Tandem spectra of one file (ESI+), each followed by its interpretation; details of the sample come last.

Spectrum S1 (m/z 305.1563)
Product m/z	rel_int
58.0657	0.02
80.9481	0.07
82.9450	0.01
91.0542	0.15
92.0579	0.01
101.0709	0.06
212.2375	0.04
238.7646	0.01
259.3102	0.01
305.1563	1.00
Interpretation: The ion is C12H26NaO7+. This ion alone may not settle the call. It comes off at 561 s.

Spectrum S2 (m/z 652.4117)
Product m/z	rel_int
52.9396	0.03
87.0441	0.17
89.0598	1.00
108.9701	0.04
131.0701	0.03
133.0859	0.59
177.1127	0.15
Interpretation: [M+NH4]+ of C28H58O15; probably HO-PEG14-OH, OCCOCCOCCOCCOCCOCCOCCOCCOCCOCCOCCOCCOCCOCCO or a near isomer. Confidence 0.82. It comes off at 577 s.
Peaks:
  177.1127: C8H17O4+
  89.0598: C4H9O2+
  87.0441: C4H7O2+
Possible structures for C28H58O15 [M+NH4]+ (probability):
  HO-PEG14-OH, OCCOCCOCCOCCOCCOCCOCCOCCOCCOCCOCCOCCOCCOCCO: 0.43
  not listed: 0.57

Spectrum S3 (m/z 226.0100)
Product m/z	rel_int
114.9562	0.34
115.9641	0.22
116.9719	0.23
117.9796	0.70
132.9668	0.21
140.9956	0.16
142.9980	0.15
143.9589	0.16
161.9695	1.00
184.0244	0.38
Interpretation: Reads as inorganic or metal-containing ion. Confidence 0.80. It comes off at 579 s.

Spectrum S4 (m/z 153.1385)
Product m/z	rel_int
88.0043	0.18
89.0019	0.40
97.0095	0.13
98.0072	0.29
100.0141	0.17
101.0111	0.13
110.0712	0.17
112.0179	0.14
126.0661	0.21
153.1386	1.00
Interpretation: Ion formula probably C9H17N2+. This scan alone may not settle the call. Much of the strong signal is not assigned to this ion. It comes off at 584 s.

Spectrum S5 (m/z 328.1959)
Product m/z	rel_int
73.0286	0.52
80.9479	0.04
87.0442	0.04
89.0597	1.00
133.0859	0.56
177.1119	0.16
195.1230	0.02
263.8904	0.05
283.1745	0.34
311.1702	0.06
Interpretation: Tentatively O=COCCOCCOCCOCCOCCOCCO or a related isomer (C13H26O8, [M+NH4]+). Class: Carboxylic acids and derivatives. Confidence 0.52. It comes off at 585 s.
Peaks:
  311.1702: C13H27O8+ (NH3 lost)
  283.1745: C12H27O7+ (CH3NO lost)
  177.1119: C8H17O4+ (C5H13NO4 lost)
  89.0597: C4H9O2+
  87.0442: C4H7O2+
  73.0286: C3H5O2+
Possible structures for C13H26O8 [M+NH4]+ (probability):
  O=COCCOCCOCCOCCOCCOCCO: 0.44
  not listed: 0.56

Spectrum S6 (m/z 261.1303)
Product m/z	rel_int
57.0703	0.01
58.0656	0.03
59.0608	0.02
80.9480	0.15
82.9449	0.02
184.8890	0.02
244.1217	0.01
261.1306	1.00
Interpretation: The ion is C10H22NaO6+. This ion alone may not settle the call. It comes off at 586 s.

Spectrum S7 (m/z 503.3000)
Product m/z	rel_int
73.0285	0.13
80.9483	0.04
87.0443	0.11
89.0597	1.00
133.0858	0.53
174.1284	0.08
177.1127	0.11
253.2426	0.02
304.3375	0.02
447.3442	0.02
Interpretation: Fragments with one fitting formula: 174.1284 C12H16N+, 89.0597 C4H9O2+, 87.0443 C4H7O2+, 73.0285 C3H5O2+. Candidate ion formulas, none certain: C29H43O7+, score 0.43. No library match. It comes off at 594 s.

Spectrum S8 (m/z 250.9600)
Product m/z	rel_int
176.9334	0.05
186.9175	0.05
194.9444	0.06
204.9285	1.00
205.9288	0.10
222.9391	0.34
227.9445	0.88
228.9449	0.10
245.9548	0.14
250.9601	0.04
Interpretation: Reads as inorganic or metal-containing ion. Confidence 0.80. It comes off at 595 s.

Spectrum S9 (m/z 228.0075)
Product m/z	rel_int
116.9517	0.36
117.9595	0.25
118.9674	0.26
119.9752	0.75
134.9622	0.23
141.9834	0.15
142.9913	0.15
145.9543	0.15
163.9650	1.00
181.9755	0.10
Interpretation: Reads as inorganic or metal-containing ion. Confidence 0.80. It comes off at 595 s.

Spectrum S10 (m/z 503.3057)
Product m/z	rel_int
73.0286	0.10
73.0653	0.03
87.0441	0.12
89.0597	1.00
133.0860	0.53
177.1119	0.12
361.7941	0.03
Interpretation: [M+H]+ of C22H46O12; probably undecaethylene glycol, OCCOCCOCCOCCOCCOCCOCCOCCOCCOCCOCCO or a near isomer. Class: Organooxygen compounds. Confidence 0.83. It comes off at 605 s.
Peaks:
  177.1119: C8H17O4+
  89.0597: C4H9O2+
  87.0441: C4H7O2+
  73.0286: C3H5O2+
Possible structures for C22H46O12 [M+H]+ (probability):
  undecaethylene glycol, OCCOCCOCCOCCOCCOCCOCCOCCOCCOCCOCCO: 0.43
  not listed: 0.57

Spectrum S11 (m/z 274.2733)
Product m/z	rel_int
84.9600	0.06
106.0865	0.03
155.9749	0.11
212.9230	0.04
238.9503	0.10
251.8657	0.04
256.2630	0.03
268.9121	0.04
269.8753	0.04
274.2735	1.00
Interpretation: Ion formula probably C16H36NO2+. It comes off at 605 s.

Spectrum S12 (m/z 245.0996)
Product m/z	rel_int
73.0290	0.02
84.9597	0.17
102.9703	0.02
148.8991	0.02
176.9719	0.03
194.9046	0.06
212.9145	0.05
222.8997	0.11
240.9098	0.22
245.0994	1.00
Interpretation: Reads as inorganic or metal-containing ion. Confidence 0.80. It comes off at 609 s.

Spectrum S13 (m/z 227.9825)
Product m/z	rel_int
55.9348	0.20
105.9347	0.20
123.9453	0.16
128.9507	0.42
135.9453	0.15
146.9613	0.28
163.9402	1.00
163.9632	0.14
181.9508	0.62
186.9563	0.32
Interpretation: Reads as inorganic or metal-containing ion. Confidence 0.80. It comes off at 622 s.

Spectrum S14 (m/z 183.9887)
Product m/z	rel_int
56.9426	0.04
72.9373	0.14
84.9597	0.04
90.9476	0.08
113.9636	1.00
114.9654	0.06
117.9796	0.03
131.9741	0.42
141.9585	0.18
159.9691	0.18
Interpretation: Reads as inorganic or metal-containing ion. Confidence 0.80. It comes off at 627 s.

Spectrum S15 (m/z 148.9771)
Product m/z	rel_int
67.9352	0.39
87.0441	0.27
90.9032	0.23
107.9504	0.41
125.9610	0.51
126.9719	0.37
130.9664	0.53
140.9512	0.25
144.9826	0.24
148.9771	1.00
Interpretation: Reads as inorganic or metal-containing ion. Confidence 0.80. It comes off at 628 s.

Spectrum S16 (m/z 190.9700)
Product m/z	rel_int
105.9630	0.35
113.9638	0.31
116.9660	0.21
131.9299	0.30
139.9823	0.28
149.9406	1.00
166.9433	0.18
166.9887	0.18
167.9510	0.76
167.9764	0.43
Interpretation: Reads as inorganic or metal-containing ion. Confidence 0.80. It comes off at 629 s.

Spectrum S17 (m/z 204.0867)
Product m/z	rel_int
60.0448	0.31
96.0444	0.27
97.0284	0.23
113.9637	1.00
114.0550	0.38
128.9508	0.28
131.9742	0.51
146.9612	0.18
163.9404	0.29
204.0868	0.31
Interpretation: Ion formula probably C8H14NO5+. Much of the strong signal is not assigned to this ion. It comes off at 629 s.

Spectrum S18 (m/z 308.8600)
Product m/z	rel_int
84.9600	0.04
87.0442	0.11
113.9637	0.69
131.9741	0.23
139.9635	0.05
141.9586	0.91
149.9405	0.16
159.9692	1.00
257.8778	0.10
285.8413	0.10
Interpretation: Reads as inorganic or metal-containing ion. Confidence 0.80. It comes off at 630 s.

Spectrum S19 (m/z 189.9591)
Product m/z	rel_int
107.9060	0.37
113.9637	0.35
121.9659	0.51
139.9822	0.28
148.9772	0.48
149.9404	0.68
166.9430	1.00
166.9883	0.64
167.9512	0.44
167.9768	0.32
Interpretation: Reads as inorganic or metal-containing ion. Confidence 0.80. It comes off at 632 s.

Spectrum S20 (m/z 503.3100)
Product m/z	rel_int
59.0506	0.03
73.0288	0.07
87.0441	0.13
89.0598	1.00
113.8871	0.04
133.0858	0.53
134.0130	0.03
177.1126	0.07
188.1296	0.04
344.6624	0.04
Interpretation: Fragments with one fitting formula: 89.0598 C4H9O2+, 87.0441 C4H7O2+, 73.0288 C3H5O2+. Candidate ion formulas, none certain: C28H43N2O6+, score 0.14. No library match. It comes off at 632 s.

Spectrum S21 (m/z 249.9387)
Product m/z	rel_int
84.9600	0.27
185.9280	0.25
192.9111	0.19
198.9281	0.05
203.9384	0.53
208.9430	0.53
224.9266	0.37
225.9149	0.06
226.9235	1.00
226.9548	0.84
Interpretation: Reads as inorganic or metal-containing ion. Confidence 0.80. It comes off at 637 s.

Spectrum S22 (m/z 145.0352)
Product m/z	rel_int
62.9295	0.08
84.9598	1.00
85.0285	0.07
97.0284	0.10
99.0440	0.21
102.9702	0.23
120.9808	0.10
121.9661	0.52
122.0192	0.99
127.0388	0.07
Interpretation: Fragments with one fitting formula: 85.0285 C4H5O2+. No formula scored well. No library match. It comes off at 639 s.

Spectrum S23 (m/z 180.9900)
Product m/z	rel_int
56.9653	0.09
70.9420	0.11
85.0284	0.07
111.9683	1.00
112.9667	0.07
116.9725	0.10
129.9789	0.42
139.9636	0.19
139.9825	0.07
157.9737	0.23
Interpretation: Reads as inorganic or metal-containing ion. Confidence 0.80. It comes off at 643 s.

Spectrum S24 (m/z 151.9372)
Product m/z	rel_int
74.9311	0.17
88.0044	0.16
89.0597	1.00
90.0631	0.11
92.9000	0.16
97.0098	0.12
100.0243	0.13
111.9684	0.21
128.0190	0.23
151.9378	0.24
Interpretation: No formula scored well. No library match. It comes off at 648 s.

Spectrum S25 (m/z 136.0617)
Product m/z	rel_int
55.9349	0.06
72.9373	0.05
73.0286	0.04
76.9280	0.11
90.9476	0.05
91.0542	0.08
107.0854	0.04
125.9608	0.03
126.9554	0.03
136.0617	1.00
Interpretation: Ion formula probably C5H6N5+. The call may need more than this one scan. It comes off at 662 s.

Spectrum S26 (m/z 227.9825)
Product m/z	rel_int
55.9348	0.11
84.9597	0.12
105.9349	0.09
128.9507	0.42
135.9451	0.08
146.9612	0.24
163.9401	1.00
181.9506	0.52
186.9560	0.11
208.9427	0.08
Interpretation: Reads as inorganic or metal-containing ion. Confidence 0.80. It comes off at 684 s.

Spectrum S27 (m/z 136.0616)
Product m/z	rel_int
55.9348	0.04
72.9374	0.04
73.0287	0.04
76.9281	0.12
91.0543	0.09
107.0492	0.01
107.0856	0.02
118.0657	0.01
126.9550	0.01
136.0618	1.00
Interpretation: Ion formula probably C5H6N5+. The call may need more than this one scan. It comes off at 694 s.

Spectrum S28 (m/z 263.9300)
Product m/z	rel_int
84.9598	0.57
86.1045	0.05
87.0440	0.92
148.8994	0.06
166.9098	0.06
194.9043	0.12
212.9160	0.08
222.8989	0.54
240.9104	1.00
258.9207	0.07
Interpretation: Reads as inorganic or metal-containing ion. Confidence 0.80. It comes off at 717 s.

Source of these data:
Mass spectrometer: Q Exactive
Run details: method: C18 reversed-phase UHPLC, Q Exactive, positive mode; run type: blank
Title: EMP 500 Metabolomics
